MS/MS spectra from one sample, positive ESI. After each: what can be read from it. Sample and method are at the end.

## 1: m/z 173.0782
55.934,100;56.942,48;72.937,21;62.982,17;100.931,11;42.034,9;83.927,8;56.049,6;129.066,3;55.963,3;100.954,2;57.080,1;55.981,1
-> Reads as inorganic or metal-containing ion. (p = 0.80). RT 1.2 min.

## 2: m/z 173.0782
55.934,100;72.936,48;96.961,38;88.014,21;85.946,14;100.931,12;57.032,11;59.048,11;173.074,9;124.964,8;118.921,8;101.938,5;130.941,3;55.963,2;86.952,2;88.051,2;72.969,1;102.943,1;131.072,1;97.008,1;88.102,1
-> Reads as inorganic or metal-containing ion. (p = 0.80). RT 1.2 min.

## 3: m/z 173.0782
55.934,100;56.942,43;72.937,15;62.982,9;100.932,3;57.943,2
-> Reads as inorganic or metal-containing ion. (p = 0.80). RT 1.2 min.

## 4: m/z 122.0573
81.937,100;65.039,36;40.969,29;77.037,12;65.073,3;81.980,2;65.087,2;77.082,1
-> Best ion formula, uncertain: C5H9NNaO+. A better scan would help confirm this. Some main peaks are unassigned, so the spectrum may be mixed. RT 1.2 min.

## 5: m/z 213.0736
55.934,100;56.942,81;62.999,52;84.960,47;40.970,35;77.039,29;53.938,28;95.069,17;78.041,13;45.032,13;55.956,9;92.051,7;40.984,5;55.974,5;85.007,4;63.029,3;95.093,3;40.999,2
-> Fragments with one fitting formula: 77.039 C6H5+, 45.032 C2H5O+. Formula: undetermined. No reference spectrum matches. RT 1.2 min.

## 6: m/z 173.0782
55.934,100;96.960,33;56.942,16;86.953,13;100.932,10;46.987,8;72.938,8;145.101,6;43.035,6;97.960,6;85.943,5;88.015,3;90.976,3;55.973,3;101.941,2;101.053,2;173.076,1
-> Reads as inorganic or metal-containing ion. (p = 0.80). RT 1.3 min.

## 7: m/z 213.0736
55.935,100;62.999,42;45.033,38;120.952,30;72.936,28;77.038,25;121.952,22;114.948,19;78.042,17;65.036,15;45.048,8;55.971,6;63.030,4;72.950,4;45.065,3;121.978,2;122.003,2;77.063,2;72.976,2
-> Fragments with one fitting formula: 77.038 C6H5+, 45.033 C2H5O+. Formula: undetermined. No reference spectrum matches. RT 1.3 min.

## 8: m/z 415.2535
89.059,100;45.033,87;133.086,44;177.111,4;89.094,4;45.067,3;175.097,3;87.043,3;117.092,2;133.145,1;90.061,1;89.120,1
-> Best ion formula, uncertain: C18H39O10+. Class: Organooxygen compounds. (p = 0.83). RT 1.4 min.
Peak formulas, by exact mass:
177.111: C8H17O4+
133.086: C6H13O3+
89.059: C4H9O2+
45.033: C2H5O+

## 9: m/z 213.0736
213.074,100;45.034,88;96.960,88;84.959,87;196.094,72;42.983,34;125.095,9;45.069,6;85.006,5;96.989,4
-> Fragments with one fitting formula: 45.069 C3H9+, 45.034 C2H5O+. Formula: undetermined. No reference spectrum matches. RT 1.4 min.

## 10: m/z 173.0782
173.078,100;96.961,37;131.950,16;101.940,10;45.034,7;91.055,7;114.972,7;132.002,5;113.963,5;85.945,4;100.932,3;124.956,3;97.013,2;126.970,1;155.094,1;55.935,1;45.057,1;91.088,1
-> Reads as inorganic or metal-containing ion. (p = 0.80). RT 1.4 min.

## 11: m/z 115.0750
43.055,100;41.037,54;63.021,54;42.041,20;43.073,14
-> Composition C6H11O2+; not identified further. A better scan would help confirm this. RT 1.5 min.

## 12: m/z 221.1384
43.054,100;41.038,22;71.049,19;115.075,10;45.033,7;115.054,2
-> Best ion formula, uncertain: C10H21O5+. A better scan would help confirm this. (p = 0.72). RT 1.5 min.
Peak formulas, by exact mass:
115.075: C6H11O2+
71.049: C4H7O+
45.033: C2H5O+
43.054: C3H7+
41.038: C3H5+
Ranked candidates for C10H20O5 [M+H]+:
2-[2-(2-hydroxyethoxy)ethoxy]ethyl 2-methylpropanoate, CC(C)C(=O)OCCOCCOCCO (in silico), p=8%
2-[2-(2-hydroxyethoxy)ethoxy]ethyl butanoate, CCCC(=O)OCCOCCOCCO, p=7%
not listed, p=85%

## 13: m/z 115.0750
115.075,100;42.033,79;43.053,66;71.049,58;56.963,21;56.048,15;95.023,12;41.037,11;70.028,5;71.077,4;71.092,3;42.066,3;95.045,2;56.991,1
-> Composition C6H11O2+; not identified further. A better scan would help confirm this. RT 1.5 min.

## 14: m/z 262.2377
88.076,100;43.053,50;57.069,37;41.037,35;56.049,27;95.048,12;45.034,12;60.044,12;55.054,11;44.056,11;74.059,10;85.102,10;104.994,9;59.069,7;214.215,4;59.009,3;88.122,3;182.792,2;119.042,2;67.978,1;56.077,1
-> Likely formula C14H31NO3 ([M+H]+, ion C14H32NO3+). (p = 0.83). RT 1.5 min.
Peak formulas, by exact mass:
214.215: C13H28NO+ loss of CH4O2
95.048: C6H7O+
88.076: C4H10NO+
74.059: C3H8NO+
60.044: C2H6NO+
57.069: C4H9+
56.049: C3H6N+
55.054: C4H7+
45.034: C2H5O+
43.053: C3H7+
41.037: C3H5+

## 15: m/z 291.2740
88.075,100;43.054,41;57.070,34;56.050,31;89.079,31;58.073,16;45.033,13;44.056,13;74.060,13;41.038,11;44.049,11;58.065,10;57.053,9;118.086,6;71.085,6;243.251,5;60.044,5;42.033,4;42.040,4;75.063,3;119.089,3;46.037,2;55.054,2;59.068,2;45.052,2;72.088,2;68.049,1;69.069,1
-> Fragments with one fitting formula: 118.086 C5H12NO2+, 88.075 C4H10NO+, 74.060 C3H8NO+, 71.085 C5H11+, 58.065 C3H8N+, 57.070 C4H9+, 56.050 C3H6N+, 45.033 C2H5O+, 44.049 C2H6N+, 43.054 C3H7+, 41.038 C3H5+. Formula: undetermined. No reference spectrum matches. RT 1.6 min.

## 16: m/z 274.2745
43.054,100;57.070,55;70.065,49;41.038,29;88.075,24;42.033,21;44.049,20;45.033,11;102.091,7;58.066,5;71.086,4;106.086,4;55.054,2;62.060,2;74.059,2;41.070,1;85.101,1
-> Likely formula C16H35NO2 ([M+H]+, ion C16H36NO2+). (p = 0.78). RT 1.7 min.
Peak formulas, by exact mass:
106.086: C4H12NO2+
102.091: C5H12NO+
88.075: C4H10NO+
71.086: C5H11+
70.065: C4H8N+
58.066: C3H8N+
57.070: C4H9+
45.033: C2H5O+
44.049: C2H6N+
43.054: C3H7+
42.033: C2H4N+
41.038: C3H5+

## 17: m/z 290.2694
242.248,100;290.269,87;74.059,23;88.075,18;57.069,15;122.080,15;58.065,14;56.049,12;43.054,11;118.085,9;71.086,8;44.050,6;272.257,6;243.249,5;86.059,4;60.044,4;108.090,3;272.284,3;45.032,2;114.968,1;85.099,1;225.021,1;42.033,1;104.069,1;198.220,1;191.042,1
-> Likely formula C16H35NO3 ([M+H]+, ion C16H36NO3+). Class: Organonitrogen compounds. (p = 0.89). RT 1.7 min.
Peak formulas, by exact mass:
290.269: C16H36NO3+ precursor
272.257: C16H34NO2+ loss of H2O
242.248: C15H32NO+ loss of CH4O2
122.080: C4H12NO3+
118.085: C5H12NO2+
88.075: C4H10NO+
86.059: C4H8NO+
74.059: C3H8NO+
71.086: C5H11+
58.065: C3H8N+
57.069: C4H9+
56.049: C3H6N+
44.050: C2H6N+
43.054: C3H7+
Ranked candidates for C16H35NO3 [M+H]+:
N,N-bis(2-hydroxyethyl)dodecan-1-amine oxide, CCCCCCCCCCCC[N+]([O-])(CCO)CCO, p=49%
not listed, p=51%

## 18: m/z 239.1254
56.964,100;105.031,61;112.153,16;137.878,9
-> Best ion formula, uncertain: C11H20NaO4+. Some main peaks are unassigned, so the spectrum may be mixed. RT 1.8 min.

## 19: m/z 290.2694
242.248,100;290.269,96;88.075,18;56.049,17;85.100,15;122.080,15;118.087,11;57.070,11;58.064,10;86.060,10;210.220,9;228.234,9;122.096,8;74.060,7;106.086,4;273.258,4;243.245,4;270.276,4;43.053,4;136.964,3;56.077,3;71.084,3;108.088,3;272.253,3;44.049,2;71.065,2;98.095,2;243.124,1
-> Tentatively N,N-bis(2-hydroxyethyl)dodecan-1-amine oxide, CCCCCCCCCCCC[N+]([O-])(CCO)CCO or a related isomer (C16H35NO3, [M+H]+). Class: Organonitrogen compounds. (p = 0.59). RT 1.9 min.
Peak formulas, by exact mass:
290.269: C16H36NO3+ precursor
242.248: C15H32NO+ loss of CH4O2
210.220: C14H28N+ loss of C2H8O3
122.096: C8H12N+
122.080: C4H12NO3+
106.086: C4H12NO2+
88.075: C4H10NO+
86.060: C4H8NO+
85.100: C6H13+
74.060: C3H8NO+
58.064: C3H8N+
57.070: C4H9+
56.049: C3H6N+
Ranked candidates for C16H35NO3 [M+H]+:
N,N-bis(2-hydroxyethyl)dodecan-1-amine oxide, CCCCCCCCCCCC[N+]([O-])(CCO)CCO, p=59%
not listed, p=41%

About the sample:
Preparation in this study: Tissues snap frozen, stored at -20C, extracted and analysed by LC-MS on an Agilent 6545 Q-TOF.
Run type: standard
Dataset: Thapsia Chemical Defense
MassIVE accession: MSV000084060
